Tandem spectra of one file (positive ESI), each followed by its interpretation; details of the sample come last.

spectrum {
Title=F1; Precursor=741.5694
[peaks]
371.291; 100%
372.290; 25%
381.235; 17%
147.076; 15% <C5H11N2O3+>
281.178; 15%
129.064; 14%
130.046; 12%
382.240; 11%
371.153; 11%
120.068; 10%
401.212; 9%
429.249; 9% <C22H37O8+>
539.161; 9%
413.172; 9%
594.143; 9%
177.032; 9%
381.169; 9%
318.942; 7%
312.095; 6%
381.269; 6%
390.990; 6%
239.117; 6%
}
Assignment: Best ion formula, uncertain: C40H77N4O8+. Another ion of the same compound would help confirm this. (p = 0.54). Elutes at 353 s.

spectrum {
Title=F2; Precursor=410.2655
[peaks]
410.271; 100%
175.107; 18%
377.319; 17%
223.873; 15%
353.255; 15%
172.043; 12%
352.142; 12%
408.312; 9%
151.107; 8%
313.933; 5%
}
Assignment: Composition C21H41NNaO3S+; not identified further. Another ion of the same compound would help confirm this. Elutes at 439 s.

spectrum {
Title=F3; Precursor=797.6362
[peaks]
399.322; 100%
175.106; 54%
400.324; 33%
421.292; 22%
381.298; 6%
396.165; 6% <C19H26NO8+>
178.111; 5%
176.114; 4%
399.186; 4%
443.288; 4% <C21H39N4O6+>
397.291; 4%
400.279; 4%
339.287; 4%
795.552; 4%
428.204; 4%
400.954; 4%
259.037; 3%
298.146; 3%
}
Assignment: Best ion formula, uncertain: C44H85N4O8+. Another ion of the same compound would help confirm this. (p = 0.72). Elutes at 363 s.

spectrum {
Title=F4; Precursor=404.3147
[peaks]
166.084; 100% <C9H12NO2+>
404.315; 36% <C25H42NO3+ precursor>
120.081; 25% <C8H10N+>
120.055; 18%
340.911; 14%
167.071; 11% <C9H11O3+>
170.961; 11%
80.944; 9%
227.903; 9%
166.029; 9%
165.995; 9%
344.172; 8%
325.890; 7%
389.241; 5%
197.012; 4%
}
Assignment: [M+H]+ of C25H41NO3; a weak lead is Phe-C16:0, CCCCCCCCCCCCCCCC(=O)NC(Cc1ccccc1)C(=O)O or something close to it. (p = 0.66). Elutes at 454 s.
Possible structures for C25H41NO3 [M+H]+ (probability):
  Phe-C16:0, CCCCCCCCCCCCCCCC(=O)NC(Cc1ccccc1)C(=O)O (39%)
  none of these (61%)

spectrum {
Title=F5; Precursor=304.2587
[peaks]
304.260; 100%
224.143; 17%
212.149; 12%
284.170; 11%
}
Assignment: Best ion formula, uncertain: C18H35NNaO+. Another ion of the same compound would help confirm this. Elutes at 437 s.

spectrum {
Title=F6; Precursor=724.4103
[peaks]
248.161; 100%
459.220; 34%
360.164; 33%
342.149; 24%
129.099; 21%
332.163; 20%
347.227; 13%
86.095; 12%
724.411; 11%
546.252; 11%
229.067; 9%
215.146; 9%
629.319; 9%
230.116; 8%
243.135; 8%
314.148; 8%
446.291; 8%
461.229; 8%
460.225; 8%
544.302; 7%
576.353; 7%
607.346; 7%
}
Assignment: Fragments with one fitting formula: 86.095 C5H12N+. Tentative formulas, best first: C34H62NO15+ 0.15. Elutes at 274 s.

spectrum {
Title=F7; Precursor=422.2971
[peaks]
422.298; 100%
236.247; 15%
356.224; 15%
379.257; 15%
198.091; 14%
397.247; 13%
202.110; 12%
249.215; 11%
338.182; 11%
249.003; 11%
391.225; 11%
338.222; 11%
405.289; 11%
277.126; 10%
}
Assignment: Composition C21H41N3NaO4+; not identified further. Another ion of the same compound would help confirm this. Elutes at 347 s.

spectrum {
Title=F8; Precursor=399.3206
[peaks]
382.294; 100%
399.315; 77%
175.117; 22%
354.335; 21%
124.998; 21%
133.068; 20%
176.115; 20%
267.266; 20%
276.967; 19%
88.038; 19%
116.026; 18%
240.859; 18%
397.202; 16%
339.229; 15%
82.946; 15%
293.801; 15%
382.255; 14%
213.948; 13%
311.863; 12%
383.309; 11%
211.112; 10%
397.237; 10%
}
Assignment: Losses from the precursor: NH3 to 382.294. Tentative formulas, best first: C22H43N2O4+ 0.65. If right, neutral C22H42N2O4, [M+H]+. Under C22H43N2O4+: fragments: 382.294 C22H40NO4+, 267.266 C18H35O+, 211.112 C15H15O+, 88.038 C3H6NO2+. Elutes at 415 s.

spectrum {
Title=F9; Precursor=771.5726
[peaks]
386.288; 100%
387.291; 19%
148.061; 15% <C5H10NO4+>
130.050; 8% <C5H8NO3+>
385.303; 4%
}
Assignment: Likely formula C21H39NO5 ([2M+H]+, ion C42H79N2O10+). Another ion of the same compound would help confirm this. (p = 0.70). Elutes at 390 s.

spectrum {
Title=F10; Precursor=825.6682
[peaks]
413.337; 100%
175.106; 42% <C7H15N2O3+>
414.340; 21%
112.077; 15% <C6H10NO+>
395.324; 7%
435.312; 6%
176.104; 6%
353.309; 5%
113.083; 4%
415.339; 4%
}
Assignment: Likely formula C23H44N2O4 ([2M+H]+, ion C46H89N4O8+). Another ion of the same compound would help confirm this. (p = 0.72). Elutes at 386 s.

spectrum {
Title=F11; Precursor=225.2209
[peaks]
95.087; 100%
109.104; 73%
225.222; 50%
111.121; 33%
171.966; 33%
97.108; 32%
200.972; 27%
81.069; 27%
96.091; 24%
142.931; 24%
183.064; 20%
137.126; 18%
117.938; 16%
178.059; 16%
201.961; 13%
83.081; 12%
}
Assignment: Composition C15H29O+; not identified further. A better scan would help confirm this. Much of the strong signal is not assigned to this ion. Elutes at 435 s.

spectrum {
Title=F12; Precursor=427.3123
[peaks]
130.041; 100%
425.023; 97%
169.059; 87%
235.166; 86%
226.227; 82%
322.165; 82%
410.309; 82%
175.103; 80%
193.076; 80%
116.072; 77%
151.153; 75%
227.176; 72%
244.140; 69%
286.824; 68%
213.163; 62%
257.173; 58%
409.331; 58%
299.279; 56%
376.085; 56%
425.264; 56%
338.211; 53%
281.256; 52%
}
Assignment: Losses from the precursor: C6H10O4 to 281.256. Fragments with one fitting formula: 116.072 C5H10NO2+. Elutes at 334 s.

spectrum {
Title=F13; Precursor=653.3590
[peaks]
653.359; 100% <C29H49N8O9+ precursor>
286.175; 15%
129.102; 14% <C6H13N2O+>
197.130; 8% <C10H17N2O2+>
244.130; 7%
414.235; 6%
169.133; 6% <C9H17N2O+>
564.304; 5% <C27H42N5O8+ loss of C2H7N3O>
465.240; 4%
240.133; 4% <C11H18N3O3+>
536.305; 2%
368.194; 2%
213.123; 2% <C10H17N2O3+>
466.245; 2%
287.178; 2%
215.139; 2% <C10H19N2O3+>
351.162; 2%
325.221; 2%
651.266; 2%
415.266; 2%
376.179; 1%
130.105; 1%
}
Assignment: Likely formula C29H48N8O9 ([M+H]+, ion C29H49N8O9+). Likely class: Polypeptides. (p = 0.84). Elutes at 100 s.

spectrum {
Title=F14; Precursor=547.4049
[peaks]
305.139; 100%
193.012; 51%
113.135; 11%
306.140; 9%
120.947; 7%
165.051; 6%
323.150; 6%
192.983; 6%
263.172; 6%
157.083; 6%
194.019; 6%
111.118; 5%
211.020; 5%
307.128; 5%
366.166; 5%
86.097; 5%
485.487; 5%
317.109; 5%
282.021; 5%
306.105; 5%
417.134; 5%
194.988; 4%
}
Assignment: Fragments with one fitting formula: 111.118 C8H15+, 86.097 C5H12N+. Elutes at 592 s.

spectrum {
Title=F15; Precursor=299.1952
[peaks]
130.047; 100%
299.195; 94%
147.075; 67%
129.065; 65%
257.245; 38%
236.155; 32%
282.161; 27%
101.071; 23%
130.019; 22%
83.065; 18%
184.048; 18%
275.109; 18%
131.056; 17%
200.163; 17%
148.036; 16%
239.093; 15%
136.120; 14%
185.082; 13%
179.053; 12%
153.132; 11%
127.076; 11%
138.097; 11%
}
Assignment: Likely formula C15H26N2O4 ([M+H]+, ion C15H27N2O4+). Elutes at 237 s.

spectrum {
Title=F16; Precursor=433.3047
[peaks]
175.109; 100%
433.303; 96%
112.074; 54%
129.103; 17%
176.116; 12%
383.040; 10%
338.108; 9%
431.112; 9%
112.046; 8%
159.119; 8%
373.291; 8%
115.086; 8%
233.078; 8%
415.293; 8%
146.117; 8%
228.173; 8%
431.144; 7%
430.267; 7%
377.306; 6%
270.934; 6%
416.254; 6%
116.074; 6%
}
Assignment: Tentative formulas, best first: C25H41N2O4+ 0.56. If right, neutral C25H40N2O4, [M+H]+. Under C25H41N2O4+: fragment formulas: 415.293 C25H39N2O3+, 377.306 C24H41O3+, 233.078 C13H13O4+, 175.109 C7H15N2O3+, 146.117 C7H16NO2+, 129.103 C6H13N2O+, 115.086 C5H11N2O+, 112.074 C6H10NO+. Elutes at 343 s.

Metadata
Sample origin: Staphylococcus epidermidis
Mass spectrometer: maXis
Study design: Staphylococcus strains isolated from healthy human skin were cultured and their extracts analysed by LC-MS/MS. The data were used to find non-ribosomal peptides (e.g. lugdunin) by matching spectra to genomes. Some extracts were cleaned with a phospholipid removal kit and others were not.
This injection: material: bacterial culture supernatant extract; medium: Tryptic Soy Broth; extract: methanol; setting: healthy human skin isolate
Dataset: Staphylococcus healthy skin isolates
